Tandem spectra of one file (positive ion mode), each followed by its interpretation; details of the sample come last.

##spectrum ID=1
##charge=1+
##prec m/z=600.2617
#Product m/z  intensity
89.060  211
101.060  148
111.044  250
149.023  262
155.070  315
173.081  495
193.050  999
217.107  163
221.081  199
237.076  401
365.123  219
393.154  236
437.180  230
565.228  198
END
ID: Best ion formula, uncertain: C28H42NO13+. The call may need more than this one scan. It comes off at 264 s.
Peaks:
  89.060 C4H9O2+
  101.060 C5H9O2+
  111.044 C6H7O2+
  149.023 C8H5O3+
  155.070 C8H11O3+
  173.081 C8H13O4+
  193.050 C10H9O4+
  217.107 C10H17O5+
  221.081 C12H13O4+
  237.076 C12H13O5+
  365.123 C18H21O8+
  393.154 C20H25O8+
  437.180 C22H29O9+
  565.228 C28H37O12+ loss of H2O + NH3
Chance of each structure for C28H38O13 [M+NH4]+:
  Lyoniresinol 9'-glucoside, COc1cc(C2c3c(cc(OC)c(O)c3OC)CC(CO)C2COC2OC(CO)C(O)C(O)C2O)cc(OC)c1O (30%)
  Lyoniresinol 9-glucoside, COc1cc(C2c3c(cc(OC)c(O)c3OC)CC(COC3OC(CO)C(O)C(O)C3O)C2CO)cc(OC)c1O (3%)
  not listed (67%)

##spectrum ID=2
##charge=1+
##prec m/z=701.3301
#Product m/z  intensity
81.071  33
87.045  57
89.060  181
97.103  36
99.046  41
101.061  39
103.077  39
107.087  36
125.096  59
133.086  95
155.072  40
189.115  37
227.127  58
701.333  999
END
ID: Low-mass fragments fit 125.096 C8H13O+, 89.060 C4H9O2+, 87.045 C4H7O2+. Commonly read as 89.060 (polyethylene glycol unit), though other structures fit. Formula: undetermined. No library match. It comes off at 268 s.

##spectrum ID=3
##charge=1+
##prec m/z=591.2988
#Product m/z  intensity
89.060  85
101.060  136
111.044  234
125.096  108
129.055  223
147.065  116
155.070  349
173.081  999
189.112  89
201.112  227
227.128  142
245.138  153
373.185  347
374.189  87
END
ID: C28H47O13+; most likely C28H46O13 as [M+H]+. No structure assigned. Likely class: Carboxylic acids and derivatives. It comes off at 261 s.
Peaks:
  89.060 C4H9O2+
  101.060 C5H9O2+
  111.044 C6H7O2+
  125.096 C8H13O+
  129.055 C6H9O3+
  147.065 C6H11O4+
  155.070 C8H11O3+
  173.081 C8H13O4+
  189.112 C9H17O4+
  201.112 C10H17O4+
  227.128 C12H19O4+
  245.138 C12H21O5+
  373.185 C18H29O8+

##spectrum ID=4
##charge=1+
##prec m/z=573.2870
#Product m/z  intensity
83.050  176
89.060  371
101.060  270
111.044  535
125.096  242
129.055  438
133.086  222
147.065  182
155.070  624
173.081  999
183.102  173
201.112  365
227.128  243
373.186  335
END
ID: Low-mass fragments fit 129.055 C6H9O3+, 125.096 C8H13O+, 111.044 C6H7O2+, 101.060 C5H9O2+, 89.060 C4H9O2+, 83.050 C5H7O+. Commonly read as 89.060 (polyethylene glycol unit), though other structures fit. Formula: undetermined. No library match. It comes off at 265 s.

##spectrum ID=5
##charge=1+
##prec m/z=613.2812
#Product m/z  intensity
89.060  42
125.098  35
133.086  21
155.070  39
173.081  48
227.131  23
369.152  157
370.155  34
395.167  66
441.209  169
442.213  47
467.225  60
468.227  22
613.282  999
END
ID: C28H46NaO13+; most likely C28H46O13 as [M+Na]+. No structure assigned. A better scan would help confirm this. It comes off at 260 s.
Peaks:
  89.060 C4H9O2+
  155.070 C8H11O3+
  173.081 C8H13O4+
  369.152 C16H26NaO8+
  395.167 C18H28NaO8+
  441.209 C20H34NaO9+
  467.225 C22H36NaO9+
  613.282 C28H46NaO13+ precursor

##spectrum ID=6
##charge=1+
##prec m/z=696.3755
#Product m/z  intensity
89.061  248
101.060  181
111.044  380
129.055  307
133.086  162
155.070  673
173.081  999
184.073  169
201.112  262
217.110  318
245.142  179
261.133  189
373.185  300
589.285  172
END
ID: Low-mass fragments fit 129.055 C6H9O3+, 111.044 C6H7O2+, 101.060 C5H9O2+. Candidate ion formulas, none certain: C39H54NO10+ 0.18. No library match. It comes off at 263 s.

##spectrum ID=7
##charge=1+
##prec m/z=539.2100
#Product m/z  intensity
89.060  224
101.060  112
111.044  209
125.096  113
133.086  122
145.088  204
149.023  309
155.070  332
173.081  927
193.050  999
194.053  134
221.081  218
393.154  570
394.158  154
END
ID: Neutral losses: C6H10O4 to 393.154. Low-mass fragments fit 125.096 C8H13O+, 111.044 C6H7O2+, 101.060 C5H9O2+, 89.060 C4H9O2+. Commonly read as 89.060 (polyethylene glycol unit), though other structures fit. Candidate ion formulas, none certain: C21H35N2O14+ 0.24. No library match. It comes off at 265 s.

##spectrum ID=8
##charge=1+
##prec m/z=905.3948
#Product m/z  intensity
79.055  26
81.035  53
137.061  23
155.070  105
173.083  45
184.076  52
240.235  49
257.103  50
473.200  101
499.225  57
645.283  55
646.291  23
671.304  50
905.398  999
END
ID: Formula: undetermined. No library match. It comes off at 260 s.

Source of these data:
Listed for the study as a whole: Homo sapiens, environmental samples
MS platform: Orbitrap (Q-Exactive)
Preparation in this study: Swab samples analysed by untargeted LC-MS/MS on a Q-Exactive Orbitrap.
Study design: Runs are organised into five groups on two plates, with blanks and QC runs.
Run details: material: swab
